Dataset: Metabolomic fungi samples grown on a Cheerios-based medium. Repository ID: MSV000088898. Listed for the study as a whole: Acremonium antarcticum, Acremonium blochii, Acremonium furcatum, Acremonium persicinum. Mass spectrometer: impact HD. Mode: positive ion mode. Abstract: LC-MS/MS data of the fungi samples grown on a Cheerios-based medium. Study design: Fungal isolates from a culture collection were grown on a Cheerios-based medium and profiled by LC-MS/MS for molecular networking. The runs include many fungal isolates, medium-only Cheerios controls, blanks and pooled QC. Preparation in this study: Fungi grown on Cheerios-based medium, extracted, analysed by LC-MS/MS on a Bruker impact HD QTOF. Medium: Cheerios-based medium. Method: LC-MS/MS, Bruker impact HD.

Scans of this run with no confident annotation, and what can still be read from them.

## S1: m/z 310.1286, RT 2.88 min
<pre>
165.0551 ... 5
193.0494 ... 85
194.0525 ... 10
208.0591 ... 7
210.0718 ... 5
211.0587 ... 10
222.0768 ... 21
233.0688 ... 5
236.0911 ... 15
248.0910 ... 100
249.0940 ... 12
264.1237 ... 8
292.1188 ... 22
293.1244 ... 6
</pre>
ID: Likely formula C15H19NO6 ([M+H]+, ion C15H20NO6+). Estimated probability 0.75.
Peak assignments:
- m/z 193.0494 C10H9O4+
- m/z 208.0591 C10H10NO4+
- m/z 211.0587 C10H11O5+ (C5H9NO lost)
- m/z 236.0911 C12H14NO4+ (C3H6O2 lost)
- m/z 248.0910 C13H14NO4+ (C2H6O2 lost)

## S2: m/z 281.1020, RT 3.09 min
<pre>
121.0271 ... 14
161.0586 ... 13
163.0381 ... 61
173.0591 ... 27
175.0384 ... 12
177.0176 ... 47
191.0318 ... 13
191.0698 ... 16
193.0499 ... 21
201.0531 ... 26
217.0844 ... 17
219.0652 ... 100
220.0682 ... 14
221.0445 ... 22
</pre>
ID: Likely formula C14H16O6 ([M+H]+, ion C14H17O6+). This scan alone may not settle the call. Estimated probability 0.76.
Peak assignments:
- m/z 121.0271 C7H5O2+
- m/z 161.0586 C10H9O2+
- m/z 163.0381 C9H7O3+
- m/z 173.0591 C11H9O2+
- m/z 175.0384 C10H7O3+
- m/z 177.0176 C9H5O4+
- m/z 191.0698 C11H11O3+ (C3H6O3 lost)
- m/z 201.0531 C12H9O3+ (C2H8O3 lost)
- m/z 217.0844 C13H13O3+ (CH2O2 + H2O lost)
- m/z 219.0652 C12H11O4+ (C2H6O2 lost)
- m/z 221.0445 C11H9O5+ (C3H8O lost)
Ranked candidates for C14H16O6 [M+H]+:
- Talarodioxadione, CC1Cc2cc(O)cc(O)c2C(=O)OC(C)CC(=O)O1 (0.23)
- C=C(C)C(=O)OC12CC3CC(C1)OC(=O)C(C2)C(=O)O3 (0.03)
- something else (0.74)

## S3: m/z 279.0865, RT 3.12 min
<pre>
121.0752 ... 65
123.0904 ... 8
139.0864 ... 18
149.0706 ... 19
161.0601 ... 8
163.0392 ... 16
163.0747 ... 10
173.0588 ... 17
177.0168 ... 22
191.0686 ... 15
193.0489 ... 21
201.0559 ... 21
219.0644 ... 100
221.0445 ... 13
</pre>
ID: Likely formula C14H14O6 ([M+H]+, ion C14H15O6+). This scan alone may not settle the call. Estimated probability 0.88.
Peak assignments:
- m/z 163.0747 C10H11O2+
- m/z 173.0588 C11H9O2+
- m/z 177.0168 C9H5O4+
- m/z 191.0686 C11H11O3+ (C3H4O3 lost)
- m/z 193.0489 C10H9O4+ (C4H6O2 lost)
- m/z 219.0644 C12H11O4+ (C2H4O2 lost)
- m/z 221.0445 C11H9O5+ (C3H6O lost)

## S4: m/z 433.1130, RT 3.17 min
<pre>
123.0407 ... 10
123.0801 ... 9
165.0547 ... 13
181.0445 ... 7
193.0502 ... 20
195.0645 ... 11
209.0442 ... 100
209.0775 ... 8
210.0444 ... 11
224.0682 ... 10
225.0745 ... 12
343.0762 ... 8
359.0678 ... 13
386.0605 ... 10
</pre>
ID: Best ion formula, uncertain: C21H21O10+. This scan alone may not settle the call. Estimated probability 0.74.
Peak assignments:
- m/z 123.0801 C8H11O+
- m/z 165.0547 C9H9O3+
- m/z 195.0645 C10H11O4+
- m/z 209.0442 C10H9O5+
- m/z 225.0745 C11H13O5+

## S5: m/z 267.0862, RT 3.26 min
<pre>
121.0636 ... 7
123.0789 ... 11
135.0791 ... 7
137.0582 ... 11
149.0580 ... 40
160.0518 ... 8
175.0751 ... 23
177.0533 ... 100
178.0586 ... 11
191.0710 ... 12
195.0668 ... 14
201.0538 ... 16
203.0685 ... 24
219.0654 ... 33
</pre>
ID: Likely formula C13H14O6 ([M+H]+, ion C13H15O6+). Estimated probability 0.73.
Peak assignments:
- m/z 121.0636 C8H9O+
- m/z 123.0789 C8H11O+
- m/z 135.0791 C9H11O+
- m/z 175.0751 C11H11O2+ (C2H4O4 lost)
- m/z 177.0533 C10H9O3+ (C3H6O3 lost)
- m/z 201.0538 C12H9O3+ (CH6O3 lost)
- m/z 203.0685 C12H11O3+ (CH2O2 + H2O lost)
- m/z 219.0654 C12H11O4+ (CH4O2 lost)
Ranked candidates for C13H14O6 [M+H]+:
- Lunatinin B, Cc1c(O)cc2cc(CC(O)CO)oc(=O)c2c1O (0.20)
- Pestalasin D, COc1cc(O)c2oc(=O)c(CC(O)CO)cc2c1 (0.15)
- Diaportinol, COc1cc(O)c2c(=O)oc(CC(O)CO)cc2c1 (0.14)
- something else (0.51)

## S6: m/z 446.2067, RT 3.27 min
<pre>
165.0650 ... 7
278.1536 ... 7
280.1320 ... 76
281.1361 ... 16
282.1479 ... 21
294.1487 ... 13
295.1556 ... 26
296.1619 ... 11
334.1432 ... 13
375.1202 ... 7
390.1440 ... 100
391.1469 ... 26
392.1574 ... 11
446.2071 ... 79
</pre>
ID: Best ion formula, uncertain: C26H28N3O4+. Estimated probability 0.65.
Peak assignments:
- m/z 165.0650 C8H9N2O2+
- m/z 278.1536 C19H20NO+
- m/z 280.1320 C18H18NO2+
- m/z 282.1479 C18H20NO2+
- m/z 294.1487 C19H20NO2+
- m/z 295.1556 C19H21NO2+•
- m/z 334.1432 C21H20NO3+
- m/z 390.1440 C22H20N3O4+ (C4H8 lost)
- m/z 392.1574 C22H22N3O4+ (C4H6 lost)
- m/z 446.2071 precursor

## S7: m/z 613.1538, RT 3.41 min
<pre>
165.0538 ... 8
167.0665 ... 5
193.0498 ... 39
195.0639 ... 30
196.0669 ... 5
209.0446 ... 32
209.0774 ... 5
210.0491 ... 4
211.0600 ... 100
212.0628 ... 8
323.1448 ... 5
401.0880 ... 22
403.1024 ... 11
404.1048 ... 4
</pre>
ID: Best ion formula, uncertain: C30H29O14+. Estimated probability 0.69.
Peak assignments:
- m/z 165.0538 C9H9O3+
- m/z 195.0639 C10H11O4+
- m/z 209.0446 C10H9O5+
- m/z 211.0600 C10H11O5+
- m/z 403.1024 C20H19O9+

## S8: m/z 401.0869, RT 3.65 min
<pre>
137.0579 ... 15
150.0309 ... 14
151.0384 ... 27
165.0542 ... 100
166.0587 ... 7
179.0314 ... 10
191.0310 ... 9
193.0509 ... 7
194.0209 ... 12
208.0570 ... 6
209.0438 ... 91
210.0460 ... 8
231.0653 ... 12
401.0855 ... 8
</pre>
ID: Likely formula C20H16O9 ([M+H]+, ion C20H17O9+). Estimated probability 0.72.
Peak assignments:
- m/z 150.0309 C8H6O3+•
- m/z 151.0384 C8H7O3+
- m/z 165.0542 C9H9O3+
- m/z 194.0209 C9H6O5+•
- m/z 209.0438 C10H9O5+
- m/z 231.0653 C13H11O4+
- m/z 401.0855 precursor
Ranked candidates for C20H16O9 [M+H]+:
- COC(=O)C1Oc2c(c(OC)cc3ccc(=O)oc23)OC1c1ccc(O)c(O)c1 (0.21)
- COC(=O)C1Oc2c(OC)cc3ccc(=O)oc3c2OC1c1ccc(O)c(O)c1 (in silico) (0.03)
- something else (0.76)

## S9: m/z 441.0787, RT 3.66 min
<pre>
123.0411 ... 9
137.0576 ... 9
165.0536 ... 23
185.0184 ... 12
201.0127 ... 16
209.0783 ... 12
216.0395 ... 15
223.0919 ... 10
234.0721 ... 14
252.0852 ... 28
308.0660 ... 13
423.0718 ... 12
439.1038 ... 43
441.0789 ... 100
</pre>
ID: Best ion formula, uncertain: C20H18NaO10+. This ion alone may not settle the call.

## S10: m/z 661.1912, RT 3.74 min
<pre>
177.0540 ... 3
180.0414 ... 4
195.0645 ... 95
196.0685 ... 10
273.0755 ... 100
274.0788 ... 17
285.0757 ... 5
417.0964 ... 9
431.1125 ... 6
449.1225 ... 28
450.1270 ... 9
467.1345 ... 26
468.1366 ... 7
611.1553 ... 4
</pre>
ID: Formula candidates: C27H37N2O15S+ (97% of fragment height). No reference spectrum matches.

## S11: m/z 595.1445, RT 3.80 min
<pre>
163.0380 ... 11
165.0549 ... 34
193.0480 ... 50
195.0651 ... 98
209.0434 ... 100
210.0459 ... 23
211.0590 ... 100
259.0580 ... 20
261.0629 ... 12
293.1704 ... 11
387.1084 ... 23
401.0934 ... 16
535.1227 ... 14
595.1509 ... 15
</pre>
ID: Neutral losses: C2H4O2 to 535.1227. Formula: undetermined. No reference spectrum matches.

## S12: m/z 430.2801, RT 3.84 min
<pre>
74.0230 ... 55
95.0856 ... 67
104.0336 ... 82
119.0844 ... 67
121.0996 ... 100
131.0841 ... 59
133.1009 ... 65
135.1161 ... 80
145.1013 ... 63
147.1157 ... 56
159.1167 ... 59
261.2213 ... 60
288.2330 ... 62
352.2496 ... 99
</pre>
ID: Likely formula C22H39NO7 ([M+H]+, ion C22H40NO7+). Estimated probability 0.85.
Peak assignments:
- m/z 74.0230 C2H4NO2+
- m/z 95.0856 C7H11+
- m/z 104.0336 C3H6NO3+
- m/z 119.0844 C9H11+
- m/z 131.0841 C10H11+
- m/z 133.1009 C10H13+
- m/z 135.1161 C10H15+
- m/z 145.1013 C11H13+
- m/z 147.1157 C11H15+
- m/z 159.1167 C12H15+
- m/z 261.2213 C18H29O+

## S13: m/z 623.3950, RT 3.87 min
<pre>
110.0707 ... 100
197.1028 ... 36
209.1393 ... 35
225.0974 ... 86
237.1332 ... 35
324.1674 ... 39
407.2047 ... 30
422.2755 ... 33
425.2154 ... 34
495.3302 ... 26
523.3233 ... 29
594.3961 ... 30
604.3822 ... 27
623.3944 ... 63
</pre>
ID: Small ions: 110.0707 C5H8N3+. Possible markers: 110.0707 (histidine immonium). Formula: undetermined. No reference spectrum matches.

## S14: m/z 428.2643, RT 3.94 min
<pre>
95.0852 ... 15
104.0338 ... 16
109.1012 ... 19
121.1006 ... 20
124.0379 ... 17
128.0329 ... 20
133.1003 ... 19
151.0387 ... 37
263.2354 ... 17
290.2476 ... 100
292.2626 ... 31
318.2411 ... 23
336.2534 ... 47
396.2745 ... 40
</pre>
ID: Best ion formula, uncertain: C22H38NO7+. Estimated probability 0.80.
Peak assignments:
- m/z 95.0852 C7H11+
- m/z 109.1012 C8H13+
- m/z 121.1006 C9H13+
- m/z 133.1003 C10H13+
- m/z 151.0387 C8H7O3+
- m/z 263.2354 C18H31O+
- m/z 290.2476 C19H32NO+
- m/z 292.2626 C19H34NO+
- m/z 318.2411 C20H32NO2+
- m/z 336.2534 C20H34NO3+ (C2H4O4 lost)

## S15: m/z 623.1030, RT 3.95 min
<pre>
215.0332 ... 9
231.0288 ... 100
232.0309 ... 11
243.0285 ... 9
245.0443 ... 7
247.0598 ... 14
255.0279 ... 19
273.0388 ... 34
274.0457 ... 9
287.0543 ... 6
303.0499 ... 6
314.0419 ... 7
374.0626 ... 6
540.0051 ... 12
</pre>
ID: Best ion formula, uncertain: C30H23O15+. This ion alone may not settle the call. Estimated probability 0.88.
Peak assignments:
- m/z 215.0332 C12H7O4+
- m/z 231.0288 C12H7O5+
- m/z 243.0285 C13H7O5+
- m/z 245.0443 C13H9O5+
- m/z 247.0598 C13H11O5+
- m/z 273.0388 C14H9O6+
- m/z 287.0543 C15H11O6+
- m/z 303.0499 C15H11O7+

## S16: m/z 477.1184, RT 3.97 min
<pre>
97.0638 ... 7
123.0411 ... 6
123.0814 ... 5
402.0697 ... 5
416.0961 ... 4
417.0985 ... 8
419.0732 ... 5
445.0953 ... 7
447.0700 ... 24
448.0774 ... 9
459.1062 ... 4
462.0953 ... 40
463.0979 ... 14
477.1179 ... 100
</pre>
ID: Neutral losses: H2O to 459.1062. Formula: undetermined. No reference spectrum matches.

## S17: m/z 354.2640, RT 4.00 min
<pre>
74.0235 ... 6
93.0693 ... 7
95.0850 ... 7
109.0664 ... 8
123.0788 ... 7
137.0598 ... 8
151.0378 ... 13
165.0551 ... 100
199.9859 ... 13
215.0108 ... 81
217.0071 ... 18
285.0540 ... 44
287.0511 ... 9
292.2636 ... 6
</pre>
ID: Best ion formula, uncertain: C20H36NO4+. Some main peaks are unassigned, so the spectrum may be mixed.

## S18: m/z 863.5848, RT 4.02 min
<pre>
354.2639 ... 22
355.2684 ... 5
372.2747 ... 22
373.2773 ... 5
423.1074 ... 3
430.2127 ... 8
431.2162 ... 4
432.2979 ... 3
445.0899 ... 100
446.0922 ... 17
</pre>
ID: Best ion formula, uncertain: C44H83N2O14+. This ion alone may not settle the call.

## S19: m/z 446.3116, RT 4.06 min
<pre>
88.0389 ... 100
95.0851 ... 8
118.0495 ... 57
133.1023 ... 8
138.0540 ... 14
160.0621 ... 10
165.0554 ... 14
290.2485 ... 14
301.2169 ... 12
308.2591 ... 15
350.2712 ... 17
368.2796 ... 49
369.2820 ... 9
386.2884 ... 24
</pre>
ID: Best ion formula, uncertain: C23H44NO7+. Estimated probability 0.79.
Peak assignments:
- m/z 88.0389 C3H6NO2+
- m/z 95.0851 C7H11+
- m/z 118.0495 C4H8NO3+
- m/z 138.0540 C7H8NO2+
- m/z 368.2796 C21H38NO4+ (C2H6O3 lost)
- m/z 386.2884 C21H40NO5+ (C2H4O2 lost)

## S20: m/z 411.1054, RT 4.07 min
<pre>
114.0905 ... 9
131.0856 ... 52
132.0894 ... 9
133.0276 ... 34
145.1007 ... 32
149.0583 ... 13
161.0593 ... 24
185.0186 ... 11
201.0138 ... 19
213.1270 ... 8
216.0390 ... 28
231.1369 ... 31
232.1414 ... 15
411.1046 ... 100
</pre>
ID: Best ion formula, uncertain: C20H20NaO8+. Estimated probability 0.51.
Peak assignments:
- m/z 131.0856 C10H11+
- m/z 133.0276 C8H5O2+
- m/z 145.1007 C11H13+
- m/z 149.0583 C9H9O2+
- m/z 161.0593 C10H9O2+
- m/z 201.0138 C9H6NaO4+
- m/z 213.1270 C15H17O+
- m/z 216.0390 C10H9NaO4+•
- m/z 411.1046 precursor

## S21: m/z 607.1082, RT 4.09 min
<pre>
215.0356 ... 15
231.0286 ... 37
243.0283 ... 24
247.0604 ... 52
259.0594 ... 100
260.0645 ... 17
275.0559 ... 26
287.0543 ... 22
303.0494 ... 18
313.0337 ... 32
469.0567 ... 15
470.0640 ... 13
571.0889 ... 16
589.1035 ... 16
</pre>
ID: Tentatively Xanthoepocin 130120, COC12OC1(C13OC1(OC)C(=O)c1cc4cc(C)oc(=O)c4c(O)c1C3O)C(O)c1c(cc3cc(C)oc(=O)c3c1O)C2=O or a related isomer (C30H22O14, [M+H]+). Likely class: Naphthopyrans. Estimated probability 0.70.
Peak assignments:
- m/z 231.0286 C12H7O5+
- m/z 243.0283 C13H7O5+
- m/z 259.0594 C14H11O5+
- m/z 287.0543 C15H11O6+
- m/z 303.0494 C15H11O7+
- m/z 313.0337 C16H9O7+
- m/z 469.0567 C19H17O14+
Ranked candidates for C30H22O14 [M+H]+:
- Xanthoepocin 130120, COC12OC1(C13OC1(OC)C(=O)c1cc4cc(C)oc(=O)c4c(O)c1C3O)C(O)c1c(cc3cc(C)oc(=O)c3c1O)C2=O (0.30)
- Diaporine, COC12OC1(C13OC1(OC)C(=O)c1cc4oc(C)cc(=O)c4c(O)c1C3O)C(O)c1c(cc3oc(C)cc(=O)c3c1O)C2=O (0.30)
- something else (0.40)

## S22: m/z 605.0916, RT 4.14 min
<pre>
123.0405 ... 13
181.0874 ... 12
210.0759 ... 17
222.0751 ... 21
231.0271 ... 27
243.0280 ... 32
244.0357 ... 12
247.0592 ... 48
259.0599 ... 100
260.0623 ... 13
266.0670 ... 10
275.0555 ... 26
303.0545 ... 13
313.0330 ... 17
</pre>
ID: Best ion formula, uncertain: C30H21O14+. This scan alone may not settle the call. Estimated probability 0.82.
Peak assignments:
- m/z 231.0271 C12H7O5+
- m/z 243.0280 C13H7O5+
- m/z 244.0357 C13H8O5+•
- m/z 247.0592 C13H11O5+
- m/z 259.0599 C14H11O5+
- m/z 313.0330 C16H9O7+

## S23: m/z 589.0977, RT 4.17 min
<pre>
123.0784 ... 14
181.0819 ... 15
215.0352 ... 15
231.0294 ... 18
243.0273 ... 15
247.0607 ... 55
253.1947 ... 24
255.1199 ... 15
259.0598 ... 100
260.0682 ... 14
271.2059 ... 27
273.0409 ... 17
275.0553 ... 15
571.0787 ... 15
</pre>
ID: Composition C30H21O13+; not identified further. This ion alone may not settle the call.

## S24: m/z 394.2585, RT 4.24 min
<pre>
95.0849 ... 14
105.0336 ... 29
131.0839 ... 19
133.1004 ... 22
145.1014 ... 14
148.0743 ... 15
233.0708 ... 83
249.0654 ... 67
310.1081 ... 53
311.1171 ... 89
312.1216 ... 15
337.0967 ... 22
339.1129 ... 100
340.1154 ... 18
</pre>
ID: Best ion formula, uncertain: C22H36NO5+. Some main peaks are unassigned, so the spectrum may be mixed.

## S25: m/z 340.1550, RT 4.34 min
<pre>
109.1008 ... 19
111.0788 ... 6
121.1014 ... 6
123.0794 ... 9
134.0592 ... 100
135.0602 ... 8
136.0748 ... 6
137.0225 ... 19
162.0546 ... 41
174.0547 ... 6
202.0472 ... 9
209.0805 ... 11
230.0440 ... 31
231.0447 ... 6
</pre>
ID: Best ion formula, uncertain: C20H22NO4+. Estimated probability 0.53.
Peak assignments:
- m/z 109.1008 C8H13+
- m/z 121.1014 C9H13+
- m/z 123.0794 C8H11O+
- m/z 134.0592 C8H8NO+
- m/z 136.0748 C8H10NO+
- m/z 137.0225 C7H5O3+
- m/z 162.0546 C9H8NO2+
- m/z 174.0547 C10H8NO2+
- m/z 230.0440 C12H8NO4+

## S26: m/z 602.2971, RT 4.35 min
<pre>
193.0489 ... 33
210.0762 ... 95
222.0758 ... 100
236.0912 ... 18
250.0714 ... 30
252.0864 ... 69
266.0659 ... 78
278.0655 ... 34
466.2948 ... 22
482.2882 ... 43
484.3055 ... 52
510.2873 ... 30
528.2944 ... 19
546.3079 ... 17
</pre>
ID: Neutral losses: C2H2O3 to 528.2944. Formula candidates: C27H49NNaO10S+ (97% of fragment height). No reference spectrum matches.

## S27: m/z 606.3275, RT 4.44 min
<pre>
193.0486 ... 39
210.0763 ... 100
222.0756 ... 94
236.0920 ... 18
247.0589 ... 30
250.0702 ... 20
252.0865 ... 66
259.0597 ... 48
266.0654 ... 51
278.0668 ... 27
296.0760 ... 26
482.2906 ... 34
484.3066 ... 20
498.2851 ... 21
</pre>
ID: Best ion formula, uncertain: C32H48NO10+. This ion alone may not settle the call. Estimated probability 0.71.
Peak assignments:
- m/z 193.0486 C10H9O4+
- m/z 222.0756 C11H12NO4+
- m/z 247.0589 C13H11O5+
- m/z 250.0702 C12H12NO5+
- m/z 252.0865 C12H14NO5+
- m/z 259.0597 C14H11O5+
- m/z 266.0654 C12H12NO6+
- m/z 296.0760 C13H14NO7+
- m/z 498.2851 C29H40NO6+

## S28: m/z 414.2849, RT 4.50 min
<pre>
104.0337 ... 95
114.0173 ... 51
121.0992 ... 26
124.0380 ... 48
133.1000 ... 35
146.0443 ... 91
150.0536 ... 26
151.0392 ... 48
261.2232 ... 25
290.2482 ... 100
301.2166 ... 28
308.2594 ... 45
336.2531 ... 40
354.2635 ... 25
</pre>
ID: Composition C22H40NO6+; not identified further. Estimated probability 0.99.
Peak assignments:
- m/z 104.0337 C3H6NO3+
- m/z 114.0173 C4H4NO3+
- m/z 124.0380 C6H6NO2+
- m/z 133.1000 C10H13+
- m/z 146.0443 C5H8NO4+
- m/z 150.0536 C8H8NO2+
- m/z 151.0392 C8H7O3+
- m/z 336.2531 C20H34NO3+ (C2H6O3 lost)
- m/z 354.2635 C20H36NO4+ (C2H4O2 lost)
Ranked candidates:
- 4-acetyloxy-2-amino-3,5,14-trihydroxyicos-6-enoic acid, CCCCCCC(O)CCCCCCC=CC(O)C(OC(C)=O)C(O)C(N)C(=O)O as [M+H-H2O]+ (0.20)
- sphingofungin C2, CCCCCCCC=CCCCCC=CC(OC(C)=O)C(O)C(O)C(N)C(=O)O as [M+H]+ (0.05)
- something else (0.75)

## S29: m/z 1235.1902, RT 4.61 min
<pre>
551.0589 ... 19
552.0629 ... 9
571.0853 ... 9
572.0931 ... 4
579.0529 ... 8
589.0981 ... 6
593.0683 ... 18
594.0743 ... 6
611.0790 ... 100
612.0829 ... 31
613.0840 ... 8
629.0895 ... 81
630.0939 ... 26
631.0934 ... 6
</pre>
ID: Composition C60H44NaO28+; not identified further. This ion alone may not settle the call. Some main peaks are unassigned, so the spectrum may be mixed.
